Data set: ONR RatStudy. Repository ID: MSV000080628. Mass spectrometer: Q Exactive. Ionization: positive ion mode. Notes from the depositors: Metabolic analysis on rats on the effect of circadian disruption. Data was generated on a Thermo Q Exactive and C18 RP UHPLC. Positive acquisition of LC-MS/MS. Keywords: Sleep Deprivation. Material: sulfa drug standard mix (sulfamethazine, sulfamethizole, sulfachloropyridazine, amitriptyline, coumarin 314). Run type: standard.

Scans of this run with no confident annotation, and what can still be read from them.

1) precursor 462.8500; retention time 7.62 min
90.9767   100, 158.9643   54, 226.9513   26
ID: Probably not a sample metabolite as such: salt cluster ion, C4H8O10Cl2Na6K+. (p = 0.87)

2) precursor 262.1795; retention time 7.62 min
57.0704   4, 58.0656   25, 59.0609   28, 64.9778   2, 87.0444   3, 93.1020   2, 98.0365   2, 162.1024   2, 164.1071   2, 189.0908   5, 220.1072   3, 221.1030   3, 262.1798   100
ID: Ion formula C16H24NO2+; adduct and structure open. This scan alone may not settle the call. (p = 0.95).
Peak assignments: m/z 57.0704 C4H9+; m/z 58.0656 C3H8N+; m/z 87.0444 C4H7O2+; m/z 164.1071 C10H14NO+ (C6H10O lost); m/z 189.0908 C12H13O2+ (C4H11N lost); m/z 262.1798 C16H24NO2+ precursor

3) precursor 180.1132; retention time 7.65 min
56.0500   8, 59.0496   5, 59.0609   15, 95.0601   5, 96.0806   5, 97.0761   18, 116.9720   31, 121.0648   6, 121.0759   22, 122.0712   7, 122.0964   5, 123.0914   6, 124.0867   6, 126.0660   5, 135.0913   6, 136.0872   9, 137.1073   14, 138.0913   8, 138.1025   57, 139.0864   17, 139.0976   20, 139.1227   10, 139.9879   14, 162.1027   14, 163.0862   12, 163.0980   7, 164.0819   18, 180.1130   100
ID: Best ion formula, uncertain: C9H14N3O+. (p = 0.75).
Peak assignments: m/z 56.0500 C3H6N+; m/z 59.0496 C3H7O+; m/z 59.0609 C2H7N2+; m/z 95.0601 C5H7N2+ (C4H7NO lost); m/z 96.0806 C6H10N+ (C3H4N2O lost); m/z 97.0761 C5H9N2+ (C4H5NO lost); m/z 121.0648 C8H9O+ (CH5N3 lost); m/z 121.0759 C7H9N2+ (C2H5NO lost); m/z 122.0712 C6H8N3+ (C3H6O lost); m/z 122.0964 C8H12N+ (CH2N2O lost); m/z 123.0914 C7H11N2+ (C2H3NO lost); m/z 124.0867 C6H10N3+ (C3H4O lost); m/z 126.0660 C5H8N3O+ (C4H6 lost); m/z 135.0913 C8H11N2+ (CH3NO lost); m/z 136.0872 C7H10N3+ (C2H4O lost); m/z 137.1073 C8H13N2+ (HNCO lost); m/z 138.0913 C8H12NO+ (CH2N2 lost); m/z 138.1025 C7H12N3+ (C2H2O lost); m/z 139.0864 C7H11N2O+ (C2H3N lost); m/z 162.1027 C9H12N3+ (H2O lost); m/z 163.0862 C9H11N2O+ (NH3 lost); m/z 164.0819 C8H10N3O+ (CH4 lost); m/z 180.1130 C9H14N3O+ precursor

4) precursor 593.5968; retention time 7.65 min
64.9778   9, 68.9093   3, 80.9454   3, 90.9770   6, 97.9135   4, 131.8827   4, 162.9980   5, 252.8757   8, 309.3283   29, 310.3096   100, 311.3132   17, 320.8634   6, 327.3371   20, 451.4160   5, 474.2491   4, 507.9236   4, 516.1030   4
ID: [M+H]+ of C38H76N2O2; a weak lead is CCCCCCCCCCCCCCCCCC(=O)NCCNC(=O)CCCCCCCCCCCCCCCCC or something close to it. This scan alone may not settle the call. (p = 0.60).
Peak assignments: m/z 309.3283 C20H41N2+; m/z 310.3096 C20H40NO+; m/z 327.3371 C20H43N2O+
Chance of each structure for C38H76N2O2 [M+H]+: CCCCCCCCCCCCCCCCCC(=O)NCCNC(=O)CCCCCCCCCCCCCCCCC, p=0.60; not listed, p=0.40

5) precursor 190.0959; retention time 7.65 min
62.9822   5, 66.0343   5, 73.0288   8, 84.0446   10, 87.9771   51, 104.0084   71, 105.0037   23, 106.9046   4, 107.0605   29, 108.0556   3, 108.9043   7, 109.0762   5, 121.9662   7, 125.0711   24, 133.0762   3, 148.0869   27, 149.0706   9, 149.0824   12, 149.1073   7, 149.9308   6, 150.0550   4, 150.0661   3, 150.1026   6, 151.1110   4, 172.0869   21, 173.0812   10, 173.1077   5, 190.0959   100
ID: Ion formula C10H12N3O+; adduct and structure open. Possibly formed in the source.

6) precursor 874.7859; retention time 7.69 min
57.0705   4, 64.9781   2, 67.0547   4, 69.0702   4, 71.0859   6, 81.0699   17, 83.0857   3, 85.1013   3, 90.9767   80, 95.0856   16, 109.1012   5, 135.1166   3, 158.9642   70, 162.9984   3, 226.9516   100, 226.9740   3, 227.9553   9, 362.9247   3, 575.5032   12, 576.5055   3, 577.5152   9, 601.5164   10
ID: Ion formula C55H104NO6+; adduct and structure open. Much of the strong signal is not assigned to this ion.

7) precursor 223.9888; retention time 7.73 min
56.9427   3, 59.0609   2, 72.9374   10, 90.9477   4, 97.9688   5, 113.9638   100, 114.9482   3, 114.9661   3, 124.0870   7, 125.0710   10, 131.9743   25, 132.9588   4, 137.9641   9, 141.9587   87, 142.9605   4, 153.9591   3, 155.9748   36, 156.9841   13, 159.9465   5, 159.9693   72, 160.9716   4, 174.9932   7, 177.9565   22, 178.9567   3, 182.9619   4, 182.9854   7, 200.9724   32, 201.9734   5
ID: Reads as inorganic or metal-containing ion. (p = 0.80)

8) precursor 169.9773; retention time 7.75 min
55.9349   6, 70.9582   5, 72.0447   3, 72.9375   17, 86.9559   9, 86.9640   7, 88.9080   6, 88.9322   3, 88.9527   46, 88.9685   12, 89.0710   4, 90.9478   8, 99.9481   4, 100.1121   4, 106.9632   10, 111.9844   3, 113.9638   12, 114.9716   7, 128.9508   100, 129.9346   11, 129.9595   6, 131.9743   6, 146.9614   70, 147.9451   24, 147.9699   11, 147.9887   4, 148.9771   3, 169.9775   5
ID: Reads as inorganic or metal-containing ion. (p = 0.80)

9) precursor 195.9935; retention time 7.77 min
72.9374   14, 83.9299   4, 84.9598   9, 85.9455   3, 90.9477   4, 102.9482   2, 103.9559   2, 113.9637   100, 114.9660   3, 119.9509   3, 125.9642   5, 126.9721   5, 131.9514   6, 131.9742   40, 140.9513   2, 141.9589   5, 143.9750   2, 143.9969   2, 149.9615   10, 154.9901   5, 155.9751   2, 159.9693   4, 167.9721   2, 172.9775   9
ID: Reads as inorganic or metal-containing ion. (p = 0.80)

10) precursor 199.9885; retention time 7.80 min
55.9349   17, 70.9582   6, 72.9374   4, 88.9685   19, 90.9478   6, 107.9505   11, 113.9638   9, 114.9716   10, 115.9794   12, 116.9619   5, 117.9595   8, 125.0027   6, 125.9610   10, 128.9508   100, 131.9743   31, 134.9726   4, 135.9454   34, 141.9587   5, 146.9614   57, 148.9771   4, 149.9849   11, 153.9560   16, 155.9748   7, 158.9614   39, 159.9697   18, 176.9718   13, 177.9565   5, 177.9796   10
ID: Reads as inorganic or metal-containing ion. (p = 0.80)

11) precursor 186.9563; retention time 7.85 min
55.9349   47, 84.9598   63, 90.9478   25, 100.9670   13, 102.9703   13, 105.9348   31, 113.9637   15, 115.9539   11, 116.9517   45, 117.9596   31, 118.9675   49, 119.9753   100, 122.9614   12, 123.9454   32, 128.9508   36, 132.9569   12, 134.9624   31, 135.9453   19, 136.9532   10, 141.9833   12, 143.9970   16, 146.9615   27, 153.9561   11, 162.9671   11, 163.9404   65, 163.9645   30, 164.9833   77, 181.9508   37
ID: Reads as inorganic or metal-containing ion. (p = 0.80)

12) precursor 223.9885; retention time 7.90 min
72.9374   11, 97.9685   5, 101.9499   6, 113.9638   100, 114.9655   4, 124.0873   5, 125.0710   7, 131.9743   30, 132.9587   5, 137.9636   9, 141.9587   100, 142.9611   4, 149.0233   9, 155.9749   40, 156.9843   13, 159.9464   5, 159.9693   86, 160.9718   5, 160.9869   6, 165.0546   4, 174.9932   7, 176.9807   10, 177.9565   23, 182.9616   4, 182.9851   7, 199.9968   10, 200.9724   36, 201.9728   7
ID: Reads as inorganic or metal-containing ion. (p = 0.80)

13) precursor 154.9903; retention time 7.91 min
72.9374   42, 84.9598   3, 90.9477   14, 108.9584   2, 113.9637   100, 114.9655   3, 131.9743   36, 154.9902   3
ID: Reads as inorganic or metal-containing ion. (p = 0.80)

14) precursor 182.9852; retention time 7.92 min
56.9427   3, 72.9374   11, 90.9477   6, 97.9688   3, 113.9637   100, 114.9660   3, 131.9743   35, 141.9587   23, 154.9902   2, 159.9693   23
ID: Reads as inorganic or metal-containing ion. (p = 0.80)

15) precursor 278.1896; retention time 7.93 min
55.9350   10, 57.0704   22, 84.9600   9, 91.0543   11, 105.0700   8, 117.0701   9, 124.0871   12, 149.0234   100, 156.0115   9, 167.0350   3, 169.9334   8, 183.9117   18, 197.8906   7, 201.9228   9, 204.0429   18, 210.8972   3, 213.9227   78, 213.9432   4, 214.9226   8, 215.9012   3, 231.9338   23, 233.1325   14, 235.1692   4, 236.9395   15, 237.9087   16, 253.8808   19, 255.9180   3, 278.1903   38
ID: Ion formula C20H24N+; adduct and structure open. Much of the strong signal is not assigned to this ion.

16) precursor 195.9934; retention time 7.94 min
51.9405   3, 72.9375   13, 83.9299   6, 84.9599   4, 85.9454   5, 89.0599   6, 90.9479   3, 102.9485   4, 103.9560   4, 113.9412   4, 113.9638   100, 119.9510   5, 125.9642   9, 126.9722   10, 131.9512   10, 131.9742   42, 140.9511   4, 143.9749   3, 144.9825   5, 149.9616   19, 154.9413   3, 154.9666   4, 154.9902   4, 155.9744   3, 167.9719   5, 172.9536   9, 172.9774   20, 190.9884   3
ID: Reads as inorganic or metal-containing ion. (p = 0.80)

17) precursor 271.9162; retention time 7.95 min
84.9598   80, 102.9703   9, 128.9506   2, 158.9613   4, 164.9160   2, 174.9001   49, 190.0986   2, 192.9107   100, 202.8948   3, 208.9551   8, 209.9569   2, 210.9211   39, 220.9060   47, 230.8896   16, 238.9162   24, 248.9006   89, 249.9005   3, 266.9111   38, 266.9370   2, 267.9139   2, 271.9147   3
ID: Reads as inorganic or metal-containing ion. (p = 0.80)

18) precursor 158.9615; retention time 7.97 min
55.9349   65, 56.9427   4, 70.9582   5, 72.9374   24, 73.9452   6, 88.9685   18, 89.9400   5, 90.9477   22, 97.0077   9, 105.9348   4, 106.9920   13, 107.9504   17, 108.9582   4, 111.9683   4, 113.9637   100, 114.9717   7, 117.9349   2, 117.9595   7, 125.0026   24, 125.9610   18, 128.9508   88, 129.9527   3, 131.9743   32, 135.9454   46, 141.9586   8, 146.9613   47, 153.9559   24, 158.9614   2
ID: Reads as inorganic or metal-containing ion. (p = 0.80)

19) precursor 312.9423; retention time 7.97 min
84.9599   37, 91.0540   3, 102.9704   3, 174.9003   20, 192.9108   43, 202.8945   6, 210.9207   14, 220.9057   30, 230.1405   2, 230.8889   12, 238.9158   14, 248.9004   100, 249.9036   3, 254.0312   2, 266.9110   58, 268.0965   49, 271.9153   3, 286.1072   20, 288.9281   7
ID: Reads as inorganic or metal-containing ion. (p = 0.80)
